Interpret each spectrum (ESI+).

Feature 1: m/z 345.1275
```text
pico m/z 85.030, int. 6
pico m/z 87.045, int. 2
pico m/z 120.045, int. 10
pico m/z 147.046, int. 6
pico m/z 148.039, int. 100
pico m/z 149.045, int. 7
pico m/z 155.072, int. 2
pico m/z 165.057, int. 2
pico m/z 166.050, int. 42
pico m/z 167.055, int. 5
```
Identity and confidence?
Ion C14H21N2O8+, likely [M+NH4]+ of C14H17NO8; structure open. Estimated probability 0.87. Retention 1.8 min.
Structure candidates for C14H17NO8 [M+NH4]+, most likely first: 23% HBOA + O-Hex, O=C1Nc2ccccc2OC1OC1OC(CO)C(O)C(O)C1O; 7% O=C1Oc2ccccc2NC1OC1OC(CO)C(O)C(O)C1O; 7% O=C1C(OC2OC(CO)C(O)C(O)C2O)c2ccccc2N1O (in silico); 63% not listed
Peak assignments: m/z 120.045 C7H6NO+; m/z 148.039 C8H6NO2+ (loss of C6H15NO6); m/z 166.050 C8H8NO3+ (loss of C6H13NO5)

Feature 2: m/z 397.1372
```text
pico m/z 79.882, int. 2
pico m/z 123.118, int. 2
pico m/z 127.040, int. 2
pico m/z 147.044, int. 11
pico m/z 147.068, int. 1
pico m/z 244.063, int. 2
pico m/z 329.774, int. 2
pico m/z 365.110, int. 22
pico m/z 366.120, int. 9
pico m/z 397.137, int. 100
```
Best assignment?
Ion C19H22N2NaO6+, likely [M+Na]+ of C19H22N2O6; structure open. Another ion of the same compound would help confirm this. Estimated probability 0.80. Retention 2.7 min.
Peak assignments: m/z 123.118 C9H15+; m/z 127.040 C6H7O3+; m/z 147.044 C9H7O2+; m/z 365.110 C18H18N2NaO5+ (loss of CH4O); m/z 366.120 C18H19N2NaO5+•; m/z 397.137 precursor

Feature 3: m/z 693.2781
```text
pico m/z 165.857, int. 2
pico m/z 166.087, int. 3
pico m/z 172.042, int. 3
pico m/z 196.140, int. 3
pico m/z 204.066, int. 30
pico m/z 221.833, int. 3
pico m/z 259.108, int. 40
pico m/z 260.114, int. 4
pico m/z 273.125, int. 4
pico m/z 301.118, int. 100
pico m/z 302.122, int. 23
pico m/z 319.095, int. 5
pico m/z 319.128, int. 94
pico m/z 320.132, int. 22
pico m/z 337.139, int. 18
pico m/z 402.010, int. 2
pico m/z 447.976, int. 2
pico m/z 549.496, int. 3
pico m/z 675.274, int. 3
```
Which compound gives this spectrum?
Ion C35H41N4O11+, likely [M+H]+ of C35H40N4O11; structure open. Class: Tetrapyrroles and derivatives. Estimated probability 0.72. Retention 2.8 min.
Structure candidates for C35H40N4O11 [M+H]+, most likely first: 11% COC(=O)C1C(=O)c2c([nH]c(Cc3[nH]c(C=O)c(C)c3CCO)c2C)C1c1[nH]c(C=C2NC(=O)C(C(O)CO)=C2CO)c(C)c1CCC(=O)O (in silico); 89% not listed
Peak assignments: m/z 204.066 C11H10NO3+; m/z 259.108 C14H15N2O3+; m/z 301.118 C16H17N2O4+; m/z 319.095 C15H15N2O6+; m/z 319.128 C16H19N2O5+; m/z 337.139 C16H21N2O6+

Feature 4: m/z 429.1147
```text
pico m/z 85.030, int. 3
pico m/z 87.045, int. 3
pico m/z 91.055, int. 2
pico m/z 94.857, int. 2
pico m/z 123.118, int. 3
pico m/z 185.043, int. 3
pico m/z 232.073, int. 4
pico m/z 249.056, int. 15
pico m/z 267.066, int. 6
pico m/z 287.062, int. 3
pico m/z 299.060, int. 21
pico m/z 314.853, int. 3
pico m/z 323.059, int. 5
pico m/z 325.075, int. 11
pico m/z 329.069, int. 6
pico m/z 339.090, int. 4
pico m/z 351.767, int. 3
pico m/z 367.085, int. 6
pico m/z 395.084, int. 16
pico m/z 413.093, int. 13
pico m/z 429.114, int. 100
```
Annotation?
By mass alone: 123.118 C9H15+, 91.055 C7H7+. Retention 2.9 min.

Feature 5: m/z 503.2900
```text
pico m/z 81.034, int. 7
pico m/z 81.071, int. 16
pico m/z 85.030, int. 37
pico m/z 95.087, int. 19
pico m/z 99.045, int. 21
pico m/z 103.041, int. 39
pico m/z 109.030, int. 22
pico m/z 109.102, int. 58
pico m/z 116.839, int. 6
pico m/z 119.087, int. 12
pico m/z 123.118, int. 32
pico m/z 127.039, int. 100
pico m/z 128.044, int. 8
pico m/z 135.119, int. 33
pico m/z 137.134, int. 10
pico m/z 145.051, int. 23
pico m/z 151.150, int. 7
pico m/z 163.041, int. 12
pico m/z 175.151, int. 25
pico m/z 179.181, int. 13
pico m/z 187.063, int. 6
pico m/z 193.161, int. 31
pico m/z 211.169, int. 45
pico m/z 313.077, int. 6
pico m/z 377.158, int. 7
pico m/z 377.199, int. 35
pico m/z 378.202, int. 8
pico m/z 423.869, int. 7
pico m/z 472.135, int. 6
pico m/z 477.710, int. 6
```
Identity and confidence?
By mass alone: 137.134 C10H17+, 109.102 C8H13+, 81.071 C6H9+, 81.034 C5H5O+. Retention 3.0 min.

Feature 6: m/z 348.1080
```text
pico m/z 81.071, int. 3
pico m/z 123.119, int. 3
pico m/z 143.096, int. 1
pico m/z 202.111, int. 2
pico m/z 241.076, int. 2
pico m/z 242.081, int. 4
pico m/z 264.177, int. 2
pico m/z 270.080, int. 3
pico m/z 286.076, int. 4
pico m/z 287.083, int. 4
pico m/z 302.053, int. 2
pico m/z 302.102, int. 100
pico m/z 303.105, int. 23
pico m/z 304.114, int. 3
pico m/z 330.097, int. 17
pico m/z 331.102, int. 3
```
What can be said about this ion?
Formula candidates: C17H18NO7+ (score 0.96, explains 40%). Top candidate: [M+H]+ of C17H17NO7. If C17H18NO7+: fragment formulas: 330.097 C17H16NO6+, 302.102 C16H16NO5+. Retention 3.2 min.

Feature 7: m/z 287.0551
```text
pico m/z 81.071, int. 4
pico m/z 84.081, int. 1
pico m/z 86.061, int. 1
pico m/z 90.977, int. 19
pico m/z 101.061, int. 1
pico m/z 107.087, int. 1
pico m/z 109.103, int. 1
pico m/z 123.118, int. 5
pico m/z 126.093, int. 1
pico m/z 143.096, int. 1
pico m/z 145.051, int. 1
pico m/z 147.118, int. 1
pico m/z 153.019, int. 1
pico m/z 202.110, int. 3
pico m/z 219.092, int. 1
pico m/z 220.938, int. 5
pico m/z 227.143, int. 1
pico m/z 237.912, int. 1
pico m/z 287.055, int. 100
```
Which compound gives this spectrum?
Reads as inorganic or metal-containing ion. Estimated probability 0.80. Retention 3.4 min.

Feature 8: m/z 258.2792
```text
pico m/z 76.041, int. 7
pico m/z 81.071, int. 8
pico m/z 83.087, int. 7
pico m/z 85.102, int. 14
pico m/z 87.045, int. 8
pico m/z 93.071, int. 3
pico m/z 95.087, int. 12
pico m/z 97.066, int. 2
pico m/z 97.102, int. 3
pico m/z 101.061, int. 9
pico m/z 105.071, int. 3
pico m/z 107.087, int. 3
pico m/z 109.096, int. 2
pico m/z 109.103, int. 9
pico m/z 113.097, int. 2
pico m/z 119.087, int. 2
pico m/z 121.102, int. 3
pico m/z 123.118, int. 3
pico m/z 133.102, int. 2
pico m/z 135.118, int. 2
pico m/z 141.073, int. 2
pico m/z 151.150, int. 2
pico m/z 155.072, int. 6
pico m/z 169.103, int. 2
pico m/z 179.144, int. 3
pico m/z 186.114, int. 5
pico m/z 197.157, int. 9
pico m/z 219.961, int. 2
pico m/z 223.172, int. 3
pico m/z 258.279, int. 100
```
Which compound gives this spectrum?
Best ion formula, uncertain: C16H36NO+. Retention 5.0 min.

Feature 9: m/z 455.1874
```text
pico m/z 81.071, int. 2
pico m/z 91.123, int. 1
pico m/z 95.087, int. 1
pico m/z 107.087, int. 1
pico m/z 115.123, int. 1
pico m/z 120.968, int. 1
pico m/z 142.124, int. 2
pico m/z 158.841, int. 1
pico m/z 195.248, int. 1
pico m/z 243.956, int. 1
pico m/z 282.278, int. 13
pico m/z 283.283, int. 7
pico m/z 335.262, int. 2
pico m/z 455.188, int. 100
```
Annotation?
By mass alone: 142.124 C8H16NO+, 115.123 C6H15N2+. Retention 5.1 min.

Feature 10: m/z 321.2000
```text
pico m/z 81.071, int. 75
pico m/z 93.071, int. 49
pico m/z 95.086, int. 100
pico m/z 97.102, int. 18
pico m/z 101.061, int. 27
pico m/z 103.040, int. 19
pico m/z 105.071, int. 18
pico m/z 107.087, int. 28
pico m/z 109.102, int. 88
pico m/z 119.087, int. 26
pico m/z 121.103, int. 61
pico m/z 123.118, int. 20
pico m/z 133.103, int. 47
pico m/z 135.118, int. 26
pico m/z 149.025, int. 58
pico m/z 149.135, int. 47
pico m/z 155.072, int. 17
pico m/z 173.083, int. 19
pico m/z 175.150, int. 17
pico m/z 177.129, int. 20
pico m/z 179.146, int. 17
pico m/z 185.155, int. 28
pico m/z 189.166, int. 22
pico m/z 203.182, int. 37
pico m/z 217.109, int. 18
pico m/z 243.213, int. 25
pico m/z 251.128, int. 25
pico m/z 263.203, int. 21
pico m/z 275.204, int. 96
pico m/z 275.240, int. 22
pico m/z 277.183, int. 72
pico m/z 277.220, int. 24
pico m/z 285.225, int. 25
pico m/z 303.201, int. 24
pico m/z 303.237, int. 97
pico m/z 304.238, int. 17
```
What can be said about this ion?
Precursor loses HCl to 285.225. By mass alone: 123.118 C9H15+, 119.087 C9H11+, 109.102 C8H13+, 105.071 C8H9+, 103.040 C4H7O3+, 95.086 C7H11+. Retention 5.3 min.

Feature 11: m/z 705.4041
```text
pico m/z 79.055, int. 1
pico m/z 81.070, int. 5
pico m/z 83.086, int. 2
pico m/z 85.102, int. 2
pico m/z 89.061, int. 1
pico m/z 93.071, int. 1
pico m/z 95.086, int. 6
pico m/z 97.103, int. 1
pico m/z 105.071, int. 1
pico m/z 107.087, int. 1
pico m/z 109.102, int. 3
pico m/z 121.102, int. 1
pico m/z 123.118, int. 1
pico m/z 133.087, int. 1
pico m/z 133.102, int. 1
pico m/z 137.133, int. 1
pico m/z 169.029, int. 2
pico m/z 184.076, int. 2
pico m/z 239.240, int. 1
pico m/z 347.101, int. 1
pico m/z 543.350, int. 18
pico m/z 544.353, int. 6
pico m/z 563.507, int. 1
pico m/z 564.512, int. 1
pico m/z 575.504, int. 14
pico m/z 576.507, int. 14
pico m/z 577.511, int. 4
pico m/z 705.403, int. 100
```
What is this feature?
The ion is C33H62NaO14+. A better scan would help confirm this. Retention 5.4 min.

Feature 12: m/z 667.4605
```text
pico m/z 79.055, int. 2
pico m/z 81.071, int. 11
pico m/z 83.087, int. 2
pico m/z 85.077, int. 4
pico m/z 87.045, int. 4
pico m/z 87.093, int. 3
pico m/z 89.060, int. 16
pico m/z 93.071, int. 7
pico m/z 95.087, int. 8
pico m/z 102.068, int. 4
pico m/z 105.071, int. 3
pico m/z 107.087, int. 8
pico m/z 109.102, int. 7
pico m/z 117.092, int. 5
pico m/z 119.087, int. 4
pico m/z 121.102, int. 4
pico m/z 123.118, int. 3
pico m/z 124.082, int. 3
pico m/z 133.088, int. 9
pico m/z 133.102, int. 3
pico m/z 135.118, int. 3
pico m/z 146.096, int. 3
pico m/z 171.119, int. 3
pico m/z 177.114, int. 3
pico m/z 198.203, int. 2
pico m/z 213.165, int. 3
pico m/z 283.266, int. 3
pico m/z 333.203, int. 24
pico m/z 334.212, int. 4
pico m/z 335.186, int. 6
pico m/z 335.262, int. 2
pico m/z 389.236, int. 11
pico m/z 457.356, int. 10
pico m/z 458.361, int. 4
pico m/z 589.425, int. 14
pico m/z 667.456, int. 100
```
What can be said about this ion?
By mass alone: 133.102 C10H13+, 123.118 C9H15+, 121.102 C9H13+, 119.087 C9H11+, 117.092 C6H13O2+, 107.087 C8H11+, 105.071 C8H9+, 93.071 C7H9+, 89.060 C4H9O2+, 87.045 C4H7O2+, 85.077 C4H9N2+. Often a marker: 89.060 (polyethylene glycol unit); isomers are possible. Retention 5.9 min.

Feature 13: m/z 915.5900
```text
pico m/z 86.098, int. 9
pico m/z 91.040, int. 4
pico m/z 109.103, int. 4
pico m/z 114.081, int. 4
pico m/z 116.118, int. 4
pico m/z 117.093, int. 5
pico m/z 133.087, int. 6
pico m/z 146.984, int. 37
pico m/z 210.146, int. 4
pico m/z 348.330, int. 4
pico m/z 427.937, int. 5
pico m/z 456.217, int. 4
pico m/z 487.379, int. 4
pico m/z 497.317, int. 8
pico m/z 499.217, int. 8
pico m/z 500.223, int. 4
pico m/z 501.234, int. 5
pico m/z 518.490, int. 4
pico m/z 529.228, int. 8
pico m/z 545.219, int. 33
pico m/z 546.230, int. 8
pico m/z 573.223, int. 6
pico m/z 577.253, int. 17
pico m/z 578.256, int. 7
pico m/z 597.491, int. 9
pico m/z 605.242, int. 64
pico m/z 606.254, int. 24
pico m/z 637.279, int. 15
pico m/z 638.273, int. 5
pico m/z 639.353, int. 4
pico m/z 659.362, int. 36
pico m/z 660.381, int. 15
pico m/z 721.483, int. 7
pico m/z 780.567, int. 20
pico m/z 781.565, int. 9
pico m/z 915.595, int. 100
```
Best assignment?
By mass alone: 133.087 C6H13O3+, 116.118 C5H14N3+, 91.040 C3H7O3+. Retention 7.6 min.

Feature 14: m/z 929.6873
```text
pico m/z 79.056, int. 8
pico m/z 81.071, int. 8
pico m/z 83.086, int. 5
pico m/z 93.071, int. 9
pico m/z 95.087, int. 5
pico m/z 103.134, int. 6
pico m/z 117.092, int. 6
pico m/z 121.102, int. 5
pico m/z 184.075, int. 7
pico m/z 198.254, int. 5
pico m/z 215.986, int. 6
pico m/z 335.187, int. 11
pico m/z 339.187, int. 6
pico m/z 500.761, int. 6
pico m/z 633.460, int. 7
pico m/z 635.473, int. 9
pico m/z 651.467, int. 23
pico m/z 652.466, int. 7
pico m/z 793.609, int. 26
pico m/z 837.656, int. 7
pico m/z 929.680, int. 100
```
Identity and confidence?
By mass alone: 121.102 C9H13+, 95.087 C7H11+, 93.071 C7H9+, 83.086 C6H11+. Retention 7.6 min.

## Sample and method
Organism: Zea mays
MS platform: Q-Exactive
Study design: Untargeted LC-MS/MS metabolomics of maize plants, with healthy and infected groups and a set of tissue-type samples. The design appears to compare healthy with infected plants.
Health: healthy
Method: Q-Exactive LC-MS/MS
Study: 3D-Maize I
